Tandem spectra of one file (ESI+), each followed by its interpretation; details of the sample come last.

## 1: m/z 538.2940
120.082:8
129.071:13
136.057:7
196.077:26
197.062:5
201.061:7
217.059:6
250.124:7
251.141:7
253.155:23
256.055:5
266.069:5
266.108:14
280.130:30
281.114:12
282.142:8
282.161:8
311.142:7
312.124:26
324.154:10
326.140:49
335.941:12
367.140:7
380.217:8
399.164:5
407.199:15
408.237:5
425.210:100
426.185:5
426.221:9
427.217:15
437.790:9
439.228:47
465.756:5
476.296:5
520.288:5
Low-mass fragments fit 129.071 C10H9+, 120.082 C8H10N+. RT 192 s.

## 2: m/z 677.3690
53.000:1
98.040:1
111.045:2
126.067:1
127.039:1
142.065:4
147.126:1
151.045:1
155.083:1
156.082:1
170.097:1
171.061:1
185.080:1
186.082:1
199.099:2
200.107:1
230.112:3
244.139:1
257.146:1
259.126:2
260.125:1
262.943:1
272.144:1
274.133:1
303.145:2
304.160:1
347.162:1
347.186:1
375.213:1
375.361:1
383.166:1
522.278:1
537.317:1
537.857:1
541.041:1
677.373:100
Low-mass fragments fit 170.097 C12H12N+, 156.082 C11H10N+, 155.083 C7H11N2O2+, 111.045 C6H7O2+. RT 362 s.

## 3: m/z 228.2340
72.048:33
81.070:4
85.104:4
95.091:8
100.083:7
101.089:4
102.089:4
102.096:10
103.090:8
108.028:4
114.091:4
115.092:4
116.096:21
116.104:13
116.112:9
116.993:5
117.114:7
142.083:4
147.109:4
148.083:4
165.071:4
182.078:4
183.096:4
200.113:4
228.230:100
Not annotated. RT 414 s.

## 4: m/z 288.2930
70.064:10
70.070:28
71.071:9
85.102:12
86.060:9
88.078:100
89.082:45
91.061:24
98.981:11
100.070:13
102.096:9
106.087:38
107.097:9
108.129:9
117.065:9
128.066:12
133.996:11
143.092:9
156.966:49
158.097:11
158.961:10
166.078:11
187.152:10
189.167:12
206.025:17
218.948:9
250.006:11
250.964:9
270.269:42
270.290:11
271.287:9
Low-mass fragments fit 86.060 C4H8NO+, 85.102 C6H13+. RT 521 s.

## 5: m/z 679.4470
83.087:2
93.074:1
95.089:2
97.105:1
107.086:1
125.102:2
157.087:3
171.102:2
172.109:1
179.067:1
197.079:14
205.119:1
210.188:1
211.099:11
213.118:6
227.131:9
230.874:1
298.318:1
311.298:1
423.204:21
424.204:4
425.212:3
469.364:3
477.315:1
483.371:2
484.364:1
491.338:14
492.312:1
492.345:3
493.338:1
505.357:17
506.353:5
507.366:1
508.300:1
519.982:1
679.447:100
Low-mass fragments fit 157.087 C8H13O3+, 107.086 C8H11+. RT 722 s.

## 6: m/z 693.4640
85.102:1 C6H13+
95.088:2
97.103:3
125.099:6
171.104:4
172.107:1
193.091:1
211.097:23
212.099:2
212.223:2
227.131:8
249.114:3 C14H17O4+
250.117:1
437.219:19 C21H34NaO8+
438.227:5 C21H35NaO8+•
439.224:1
483.377:3
488.323:1
492.341:2
505.356:33 C30H49O6+
506.362:8
507.381:2
693.464:100 precursor
Tentative composition C37H66NaO10+. RT 744 s.

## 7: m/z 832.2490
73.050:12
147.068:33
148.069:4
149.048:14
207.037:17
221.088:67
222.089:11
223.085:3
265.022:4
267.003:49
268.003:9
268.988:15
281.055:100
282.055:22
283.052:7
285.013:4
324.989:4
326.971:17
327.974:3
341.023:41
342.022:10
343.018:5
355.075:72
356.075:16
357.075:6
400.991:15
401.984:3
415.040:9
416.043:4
Reads as siloxane background ion. Estimated probability 0.95. RT 847 s.

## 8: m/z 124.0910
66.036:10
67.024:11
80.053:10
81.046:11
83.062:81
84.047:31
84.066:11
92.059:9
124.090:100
Unassigned. RT 1007 s.

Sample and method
Instrument: Xevo G2 Q-Tof
Preparation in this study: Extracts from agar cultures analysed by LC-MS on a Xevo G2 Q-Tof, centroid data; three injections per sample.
Sample: medium: PDA; run type: medium control
Study: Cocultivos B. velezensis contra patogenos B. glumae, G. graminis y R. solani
Keywords: coculture
